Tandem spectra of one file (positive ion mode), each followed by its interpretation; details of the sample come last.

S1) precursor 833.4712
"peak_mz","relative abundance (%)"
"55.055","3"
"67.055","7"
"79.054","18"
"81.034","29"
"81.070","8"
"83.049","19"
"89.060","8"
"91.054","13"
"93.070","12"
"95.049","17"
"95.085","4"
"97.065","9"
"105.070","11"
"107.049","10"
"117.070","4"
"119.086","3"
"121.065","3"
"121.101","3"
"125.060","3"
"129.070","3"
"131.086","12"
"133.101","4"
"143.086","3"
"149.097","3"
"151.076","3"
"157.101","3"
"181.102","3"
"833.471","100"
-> Tentatively OCCOCCOCCOCCOCCOCCOCCOCCOCCOCCOCCOCCOCCOCCOCCOCCOCCOCCO (C36H74O19, [M+Na]+). Likely class: Organooxygen compounds. This ion alone may not settle the call. Retention 204 s.
Fragment ions: 833.471 = precursor; 181.102 = C14H13+; 157.101 = C12H13+; 151.076 = C9H11O2+; 149.097 = C10H13O+; 143.086 = C11H11+; 131.086 = C10H11+; 129.070 = C10H9+; 125.060 = C7H9O2+; 121.065 = C8H9O+; 119.086 = C9H11+; 117.070 = C9H9+; 107.049 = C7H7O+; 105.070 = C8H9+; 97.065 = C6H9O+; 95.085 = C7H11+; 95.049 = C6H7O+; 93.070 = C7H9+; 91.054 = C7H7+; 89.060 = C4H9O2+; 83.049 = C5H7O+; 81.070 = C6H9+; 81.034 = C5H5O+; 79.054 = C6H7+; 67.055 = C5H7+; 55.055 = C4H7+

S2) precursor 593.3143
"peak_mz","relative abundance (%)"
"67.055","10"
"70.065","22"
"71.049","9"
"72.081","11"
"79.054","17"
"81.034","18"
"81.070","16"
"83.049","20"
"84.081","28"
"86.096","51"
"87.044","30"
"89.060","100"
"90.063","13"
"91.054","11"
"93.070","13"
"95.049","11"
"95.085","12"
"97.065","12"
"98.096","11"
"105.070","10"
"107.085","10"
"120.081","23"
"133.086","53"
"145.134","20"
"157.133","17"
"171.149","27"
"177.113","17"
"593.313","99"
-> By mass alone: 145.134 C7H17N2O+, 120.081 C8H10N+, 107.085 C8H11+, 105.070 C8H9+, 98.096 C6H12N+, 97.065 C6H9O+, 95.085 C7H11+, 95.049 C6H7O+, 93.070 C7H9+, 91.054 C7H7+, 89.060 C4H9O2+, 87.044 C4H7O2+, 86.096 C5H12N+, 84.081 C5H10N+, 83.049 C5H7O+, 81.070 C6H9+, 81.034 C5H5O+, 79.054 C6H7+, 72.081 C4H10N+, 71.049 C4H7O+, 70.065 C4H8N+, 67.055 C5H7+. Possible markers: 120.081 (phenylalanine immonium), 89.060 (polyethylene glycol unit), 86.096 (leucine or isoleucine immonium). No formula scored well. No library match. Retention 213 s.

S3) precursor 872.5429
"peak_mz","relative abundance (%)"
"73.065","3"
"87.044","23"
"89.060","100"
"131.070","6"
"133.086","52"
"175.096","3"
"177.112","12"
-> Likely OCCOCCOCCOCCOCCOCCOCCOCCOCCOCCOCCOCCOCCOCCOCCOCCOCCOCCOCCO (C38H78O20, [M+NH4]+). Likely class: Organooxygen compounds. Retention 208 s.
Fragment ions: 177.112 = C8H17O4+; 131.070 = C6H11O3+; 89.060 = C4H9O2+; 87.044 = C4H7O2+
Chance of each structure for C38H78O20 [M+NH4]+: 0.73 OCCOCCOCCOCCOCCOCCOCCOCCOCCOCCOCCOCCOCCOCCOCCOCCOCCOCCOCCO; 0.27 none of these

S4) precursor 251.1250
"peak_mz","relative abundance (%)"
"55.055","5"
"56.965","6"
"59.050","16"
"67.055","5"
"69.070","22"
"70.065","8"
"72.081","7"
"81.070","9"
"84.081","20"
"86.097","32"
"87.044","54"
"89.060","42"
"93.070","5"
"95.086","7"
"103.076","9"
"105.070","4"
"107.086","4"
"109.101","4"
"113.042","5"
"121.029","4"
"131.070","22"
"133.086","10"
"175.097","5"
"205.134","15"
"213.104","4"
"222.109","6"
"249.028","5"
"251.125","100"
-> By mass alone: 109.101 C8H13+, 107.086 C8H11+, 103.076 C5H11O2+, 95.086 C7H11+, 93.070 C7H9+, 89.060 C4H9O2+, 87.044 C4H7O2+, 86.097 C5H12N+, 84.081 C5H10N+, 81.070 C6H9+, 72.081 C4H10N+, 70.065 C4H8N+, 69.070 C5H9+, 67.055 C5H7+, 59.050 C3H7O+, 55.055 C4H7+. Possible markers: 89.060 (polyethylene glycol unit), 86.097 (leucine or isoleucine immonium), 84.081 (lysine or pipecolate immonium). No formula scored well. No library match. Retention 210 s.

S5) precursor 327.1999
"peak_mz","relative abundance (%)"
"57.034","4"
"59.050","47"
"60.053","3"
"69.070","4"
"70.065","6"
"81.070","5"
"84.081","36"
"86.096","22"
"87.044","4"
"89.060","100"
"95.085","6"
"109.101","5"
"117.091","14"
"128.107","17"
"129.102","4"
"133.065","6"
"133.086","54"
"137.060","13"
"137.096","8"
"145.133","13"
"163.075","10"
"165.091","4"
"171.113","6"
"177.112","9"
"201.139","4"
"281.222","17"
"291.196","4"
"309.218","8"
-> By mass alone: 137.096 C9H13O+, 95.085 C7H11+, 89.060 C4H9O2+, 86.096 C5H12N+, 84.081 C5H10N+, 81.070 C6H9+, 70.065 C4H8N+, 59.050 C3H7O+. Possible markers: 89.060 (polyethylene glycol unit), 86.096 (leucine or isoleucine immonium), 84.081 (lysine or pipecolate immonium). No formula scored well. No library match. Retention 206 s.

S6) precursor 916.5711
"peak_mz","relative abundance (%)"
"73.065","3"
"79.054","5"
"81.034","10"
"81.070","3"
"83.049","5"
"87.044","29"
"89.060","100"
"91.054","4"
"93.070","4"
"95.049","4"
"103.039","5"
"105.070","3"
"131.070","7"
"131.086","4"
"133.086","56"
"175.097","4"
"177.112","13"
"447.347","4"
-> Tentatively OCCOCCOCCOCCOCCOCCOCCOCCOCCOCCOCCOCCOCCOCCOCCOCCOCCOCCOCCOCCO (C40H82O21, [M+NH4]+). This scan alone may not settle the call. Retention 212 s.
Fragment ions: 447.347 = C28H47O4+; 177.112 = C8H17O4+; 131.086 = C10H11+; 131.070 = C6H11O3+; 103.039 = C4H7O3+; 95.049 = C6H7O+; 91.054 = C7H7+; 89.060 = C4H9O2+; 87.044 = C4H7O2+; 83.049 = C5H7O+; 81.034 = C5H5O+; 79.054 = C6H7+
Chance of each structure for C40H82O21 [M+NH4]+: 0.69 OCCOCCOCCOCCOCCOCCOCCOCCOCCOCCOCCOCCOCCOCCOCCOCCOCCOCCOCCOCCO; 0.31 none of these

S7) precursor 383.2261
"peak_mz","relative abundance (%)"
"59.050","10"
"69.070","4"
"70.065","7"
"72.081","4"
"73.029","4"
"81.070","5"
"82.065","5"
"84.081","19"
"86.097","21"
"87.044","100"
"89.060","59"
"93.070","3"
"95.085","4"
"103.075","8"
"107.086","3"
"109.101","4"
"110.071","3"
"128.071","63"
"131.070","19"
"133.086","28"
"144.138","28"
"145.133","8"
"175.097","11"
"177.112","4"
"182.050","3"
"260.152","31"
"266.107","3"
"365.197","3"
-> By mass alone: 89.060 C4H9O2+, 87.044 C4H7O2+, 86.097 C5H12N+, 84.081 C5H10N+, 82.065 C5H8N+, 70.065 C4H8N+, 59.050 C3H7O+. Possible markers: 89.060 (polyethylene glycol unit), 86.097 (leucine or isoleucine immonium), 84.081 (lysine or pipecolate immonium). No formula scored well. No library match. Retention 213 s.

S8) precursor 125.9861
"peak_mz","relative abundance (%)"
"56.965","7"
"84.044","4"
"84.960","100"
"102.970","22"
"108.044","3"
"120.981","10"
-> Probably not a sample metabolite as such: calcium adduct ion, CaC3H4NO2+. Retention 212 s.

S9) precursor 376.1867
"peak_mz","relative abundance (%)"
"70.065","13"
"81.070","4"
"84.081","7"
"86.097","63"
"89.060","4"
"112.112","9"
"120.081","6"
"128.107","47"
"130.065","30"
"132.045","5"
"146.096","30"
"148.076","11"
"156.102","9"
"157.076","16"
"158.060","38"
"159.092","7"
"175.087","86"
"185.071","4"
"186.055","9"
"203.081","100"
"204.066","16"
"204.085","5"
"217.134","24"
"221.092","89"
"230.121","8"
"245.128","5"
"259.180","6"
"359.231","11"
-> Likely formula C19H25N3O5 ([M+H]+, ion C19H26N3O5+). Likely class: Carboxylic acids and derivatives. Retention 213 s.
Fragment ions: 259.180 = C16H23N2O+; 245.128 = C14H17N2O2+; 221.092 = C11H13N2O3+; 217.134 = C13H17N2O+; 204.066 = C11H10NO3+; 203.081 = C11H11N2O2+; 186.055 = C11H8NO2+; 185.071 = C11H9N2O+; 175.087 = C10H11N2O+; 159.092 = C10H11N2+; 158.060 = C10H8NO+; 157.076 = C10H9N2+; 156.102 = C8H14NO2+; 148.076 = C9H10NO+; 146.096 = C10H12N+; 132.045 = C8H6NO+; 130.065 = C9H8N+; 128.107 = C7H14NO+; 120.081 = C8H10N+; 112.112 = C7H14N+; 86.097 = C5H12N+; 84.081 = C5H10N+; 70.065 = C4H8N+

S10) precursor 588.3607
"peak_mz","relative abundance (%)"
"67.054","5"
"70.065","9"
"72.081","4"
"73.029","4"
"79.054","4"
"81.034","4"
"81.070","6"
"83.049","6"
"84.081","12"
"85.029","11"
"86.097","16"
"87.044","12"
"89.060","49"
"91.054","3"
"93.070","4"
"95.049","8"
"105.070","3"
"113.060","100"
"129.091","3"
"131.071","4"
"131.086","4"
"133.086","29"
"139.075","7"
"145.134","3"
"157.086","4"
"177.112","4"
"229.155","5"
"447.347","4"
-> Tentatively C=C(C)C(=O)OCCOCCOCCOCCOCCOCCOCCOCCOCCOCCOCCO (C26H50O13, [M+NH4]+). This scan alone may not settle the call. Retention 213 s.
Fragment ions: 177.112 = C8H17O4+; 139.075 = C8H11O2+; 113.060 = C6H9O2+; 95.049 = C6H7O+; 89.060 = C4H9O2+; 87.044 = C4H7O2+; 85.029 = C4H5O2+; 83.049 = C5H7O+; 81.070 = C6H9+; 79.054 = C6H7+; 73.029 = C3H5O2+; 67.054 = C5H7+
Chance of each structure for C26H50O13 [M+NH4]+: 0.59 C=C(C)C(=O)OCCOCCOCCOCCOCCOCCOCCOCCOCCOCCOCCO; 0.41 none of these

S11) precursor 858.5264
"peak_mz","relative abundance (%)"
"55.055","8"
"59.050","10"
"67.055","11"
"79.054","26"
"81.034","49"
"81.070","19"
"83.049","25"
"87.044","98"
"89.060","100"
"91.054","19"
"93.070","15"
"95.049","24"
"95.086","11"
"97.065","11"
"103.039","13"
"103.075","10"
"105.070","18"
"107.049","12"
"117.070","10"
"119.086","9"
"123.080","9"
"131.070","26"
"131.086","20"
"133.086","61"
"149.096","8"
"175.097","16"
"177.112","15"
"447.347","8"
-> By mass alone: 149.096 C10H13O+, 131.086 C10H11+, 131.070 C6H11O3+, 119.086 C9H11+, 117.070 C9H9+, 105.070 C8H9+, 103.039 C4H7O3+, 95.086 C7H11+, 93.070 C7H9+, 91.054 C7H7+, 89.060 C4H9O2+, 87.044 C4H7O2+, 83.049 C5H7O+, 81.070 C6H9+, 81.034 C5H5O+, 79.054 C6H7+, 67.055 C5H7+, 59.050 C3H7O+, 55.055 C4H7+. Possible markers: 91.054 (benzyl or tropylium), 89.060 (polyethylene glycol unit). No formula scored well. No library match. Retention 208 s.

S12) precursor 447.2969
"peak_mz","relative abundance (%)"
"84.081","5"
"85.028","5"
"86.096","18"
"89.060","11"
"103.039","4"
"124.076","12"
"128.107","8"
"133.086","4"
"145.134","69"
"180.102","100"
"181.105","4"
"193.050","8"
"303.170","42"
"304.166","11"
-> By mass alone: 89.060 C4H9O2+, 86.096 C5H12N+. Possible markers: 86.096 (leucine or isoleucine immonium). Ranked ion formulas (unconfirmed): C24H39N4O4+ (score 0.11, explains 100%). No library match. Retention 211 s.

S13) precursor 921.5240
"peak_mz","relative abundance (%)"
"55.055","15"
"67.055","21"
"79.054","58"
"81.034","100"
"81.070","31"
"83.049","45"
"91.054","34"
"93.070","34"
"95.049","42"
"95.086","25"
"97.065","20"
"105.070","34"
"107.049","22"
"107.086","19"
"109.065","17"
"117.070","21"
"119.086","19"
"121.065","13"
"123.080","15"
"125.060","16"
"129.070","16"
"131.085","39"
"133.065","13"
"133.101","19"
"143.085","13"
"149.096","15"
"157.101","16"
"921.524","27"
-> Tentatively OCCOCCOCCOCCOCCOCCOCCOCCOCCOCCOCCOCCOCCOCCOCCOCCOCCOCCOCCOCCO (C40H82O21, [M+Na]+). This scan alone may not settle the call. Retention 211 s.
Fragment ions: 921.524 = precursor; 157.101 = C12H13+; 149.096 = C10H13O+; 143.085 = C11H11+; 133.065 = C9H9O+; 131.085 = C10H11+; 129.070 = C10H9+; 125.060 = C7H9O2+; 123.080 = C8H11O+; 121.065 = C8H9O+; 119.086 = C9H11+; 117.070 = C9H9+; 109.065 = C7H9O+; 107.086 = C8H11+; 107.049 = C7H7O+; 105.070 = C8H9+; 97.065 = C6H9O+; 95.086 = C7H11+; 95.049 = C6H7O+; 93.070 = C7H9+; 91.054 = C7H7+; 83.049 = C5H7O+; 81.070 = C6H9+; 81.034 = C5H5O+; 79.054 = C6H7+; 67.055 = C5H7+; 55.055 = C4H7+
Chance of each structure for C40H82O21 [M+Na]+: 0.60 OCCOCCOCCOCCOCCOCCOCCOCCOCCOCCOCCOCCOCCOCCOCCOCCOCCOCCOCCOCCO; 0.40 none of these

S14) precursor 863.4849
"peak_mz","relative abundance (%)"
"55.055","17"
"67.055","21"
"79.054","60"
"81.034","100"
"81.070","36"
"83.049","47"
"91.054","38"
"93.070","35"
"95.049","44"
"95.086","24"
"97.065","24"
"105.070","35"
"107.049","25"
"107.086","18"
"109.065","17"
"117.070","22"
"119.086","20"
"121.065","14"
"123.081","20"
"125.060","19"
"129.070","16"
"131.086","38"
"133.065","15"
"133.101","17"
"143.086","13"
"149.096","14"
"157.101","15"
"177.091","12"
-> By mass alone: 157.101 C12H13+, 149.096 C10H13O+, 143.086 C11H11+, 131.086 C10H11+, 129.070 C10H9+, 125.060 C7H9O2+, 123.081 C8H11O+, 119.086 C9H11+, 117.070 C9H9+, 107.086 C8H11+, 105.070 C8H9+, 97.065 C6H9O+, 95.086 C7H11+, 93.070 C7H9+, 91.054 C7H7+, 83.049 C5H7O+, 81.070 C6H9+, 81.034 C5H5O+, 79.054 C6H7+, 67.055 C5H7+, 55.055 C4H7+. Possible markers: 91.054 (benzyl or tropylium). No formula scored well. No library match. Retention 208 s.

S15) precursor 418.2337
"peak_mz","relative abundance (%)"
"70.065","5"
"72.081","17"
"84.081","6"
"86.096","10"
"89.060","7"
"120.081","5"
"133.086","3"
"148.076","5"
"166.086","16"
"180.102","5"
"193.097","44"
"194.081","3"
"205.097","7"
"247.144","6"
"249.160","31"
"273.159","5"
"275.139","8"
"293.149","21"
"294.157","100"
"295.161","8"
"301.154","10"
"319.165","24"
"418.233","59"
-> Ranked ion formulas (unconfirmed): C22H32N3O5+ (score 0.81, explains 96%). If right, neutral C22H31N3O5, [M+H]+. Under C22H32N3O5+: fragments: 319.165 C17H23N2O4+, 301.154 C17H21N2O3+, 293.149 C15H21N2O4+, 275.139 C15H19N2O3+, 273.159 C16H21N2O2+, 249.160 C14H21N2O2+, 247.144 C14H19N2O2+, 205.097 C11H13N2O2+, 193.097 C10H13N2O2+, 180.102 C10H14NO2+, 166.086 C9H12NO2+, 148.076 C9H10NO+, 120.081 C8H10N+, 86.096 C5H12N+, 84.081 C5H10N+, 72.081 C4H10N+, 70.065 C4H8N+. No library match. Retention 210 s.

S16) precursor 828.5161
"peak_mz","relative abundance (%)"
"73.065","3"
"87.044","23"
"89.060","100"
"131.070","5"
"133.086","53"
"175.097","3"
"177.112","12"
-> Likely OCCOCCOCCOCCOCCOCCOCCOCCOCCOCCOCCOCCOCCOCCOCCOCCOCCOCCO (C36H74O19, [M+NH4]+). Likely class: Organooxygen compounds. Retention 205 s.
Fragment ions: 177.112 = C8H17O4+; 131.070 = C6H11O3+; 89.060 = C4H9O2+; 87.044 = C4H7O2+
Chance of each structure for C36H74O19 [M+NH4]+: 0.70 OCCOCCOCCOCCOCCOCCOCCOCCOCCOCCOCCOCCOCCOCCOCCOCCOCCOCCO; 0.30 none of these

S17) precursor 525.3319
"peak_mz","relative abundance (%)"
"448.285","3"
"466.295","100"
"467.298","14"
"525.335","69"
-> Ranked ion formulas (unconfirmed): C31H45N2O5+ (score 0.40, explains 82%). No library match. Retention 206 s.

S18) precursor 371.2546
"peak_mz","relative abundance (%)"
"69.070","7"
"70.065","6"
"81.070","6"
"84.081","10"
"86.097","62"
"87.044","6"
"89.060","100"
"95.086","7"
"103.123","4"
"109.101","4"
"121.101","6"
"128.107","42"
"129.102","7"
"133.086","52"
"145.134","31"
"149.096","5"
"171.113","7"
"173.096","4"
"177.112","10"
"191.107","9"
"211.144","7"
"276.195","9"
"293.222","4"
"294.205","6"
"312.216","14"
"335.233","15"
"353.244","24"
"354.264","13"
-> Ion formula probably C19H35N2O5+. Retention 209 s.
Fragment ions: 353.244 = C19H33N2O4+; 335.233 = C19H31N2O3+; 312.216 = C17H30NO4+; 294.205 = C17H28NO3+; 276.195 = C17H26NO2+; 211.144 = C11H19N2O2+; 191.107 = C12H15O2+; 171.113 = C8H15N2O2+; 149.096 = C10H13O+; 145.134 = C7H17N2O+; 129.102 = C6H13N2O+; 128.107 = C7H14NO+; 109.101 = C8H13+; 103.123 = C5H15N2+; 95.086 = C7H11+; 87.044 = C4H7O2+; 86.097 = C5H12N+; 84.081 = C5H10N+; 81.070 = C6H9+; 70.065 = C4H8N+; 69.070 = C5H9+

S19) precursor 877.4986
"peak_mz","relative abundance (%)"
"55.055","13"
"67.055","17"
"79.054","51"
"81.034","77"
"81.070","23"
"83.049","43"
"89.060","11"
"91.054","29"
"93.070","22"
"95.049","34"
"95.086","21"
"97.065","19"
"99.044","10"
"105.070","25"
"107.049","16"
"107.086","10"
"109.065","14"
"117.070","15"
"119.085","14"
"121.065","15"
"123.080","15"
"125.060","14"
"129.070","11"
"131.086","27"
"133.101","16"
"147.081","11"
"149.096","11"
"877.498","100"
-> Ion formula probably C40H77O20+. This ion alone may not settle the call. Retention 208 s.
Fragment ions: 877.498 = precursor; 149.096 = C10H13O+; 147.081 = C10H11O+; 131.086 = C10H11+; 129.070 = C10H9+; 125.060 = C7H9O2+; 123.080 = C8H11O+; 121.065 = C8H9O+; 119.085 = C9H11+; 117.070 = C9H9+; 109.065 = C7H9O+; 107.086 = C8H11+; 107.049 = C7H7O+; 105.070 = C8H9+; 99.044 = C5H7O2+; 97.065 = C6H9O+; 95.086 = C7H11+; 95.049 = C6H7O+; 93.070 = C7H9+; 91.054 = C7H7+; 89.060 = C4H9O2+; 83.049 = C5H7O+; 81.070 = C6H9+; 81.034 = C5H5O+; 79.054 = C6H7+; 67.055 = C5H7+; 55.055 = C4H7+

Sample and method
Sample origin: Homo sapiens
Acquired on: Q Exactive
Study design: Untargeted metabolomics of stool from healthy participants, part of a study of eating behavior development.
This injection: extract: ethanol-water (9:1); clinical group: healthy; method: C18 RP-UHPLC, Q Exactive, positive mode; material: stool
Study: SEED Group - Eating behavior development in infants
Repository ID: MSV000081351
